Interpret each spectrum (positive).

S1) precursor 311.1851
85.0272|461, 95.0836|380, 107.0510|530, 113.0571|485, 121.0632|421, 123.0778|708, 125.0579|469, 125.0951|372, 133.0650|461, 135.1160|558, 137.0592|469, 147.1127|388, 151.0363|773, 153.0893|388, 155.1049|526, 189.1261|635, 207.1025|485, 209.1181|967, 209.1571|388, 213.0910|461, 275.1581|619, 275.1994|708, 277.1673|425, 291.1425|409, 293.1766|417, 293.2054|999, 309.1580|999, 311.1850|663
Tentative composition C17H27O5+. Some main peaks are unassigned, so the spectrum may be mixed. Retention 3.3 min.

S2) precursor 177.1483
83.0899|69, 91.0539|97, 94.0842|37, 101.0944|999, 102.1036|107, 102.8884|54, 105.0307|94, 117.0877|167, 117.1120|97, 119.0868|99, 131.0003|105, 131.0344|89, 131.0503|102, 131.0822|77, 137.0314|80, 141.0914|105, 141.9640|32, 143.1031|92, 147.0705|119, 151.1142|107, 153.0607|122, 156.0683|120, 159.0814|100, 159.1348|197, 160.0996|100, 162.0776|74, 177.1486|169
Tentative composition C9H21O3+. The call may need more than this one scan. Some main peaks are unassigned, so the spectrum may be mixed. Retention 3.3 min.

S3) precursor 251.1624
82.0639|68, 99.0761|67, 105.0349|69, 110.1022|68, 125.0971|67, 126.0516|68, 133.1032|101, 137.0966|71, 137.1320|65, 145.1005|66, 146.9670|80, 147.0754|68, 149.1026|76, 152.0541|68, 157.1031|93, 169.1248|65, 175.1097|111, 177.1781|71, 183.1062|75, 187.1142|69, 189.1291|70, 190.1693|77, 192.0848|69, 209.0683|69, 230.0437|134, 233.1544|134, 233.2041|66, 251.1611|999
Tentative composition C13H24NaO3+. This scan alone may not settle the call. Retention 3.4 min.

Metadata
Organism: Homo sapiens
Instrument: maXis
Preparation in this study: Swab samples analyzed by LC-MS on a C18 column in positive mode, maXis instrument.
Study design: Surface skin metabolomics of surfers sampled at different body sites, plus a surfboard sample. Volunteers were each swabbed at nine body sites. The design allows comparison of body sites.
Material: skin swab, hand
Method: C18 column, positive mode, maXis
Title: Surferbiome London
Tags: surferbiome, american gut
Repository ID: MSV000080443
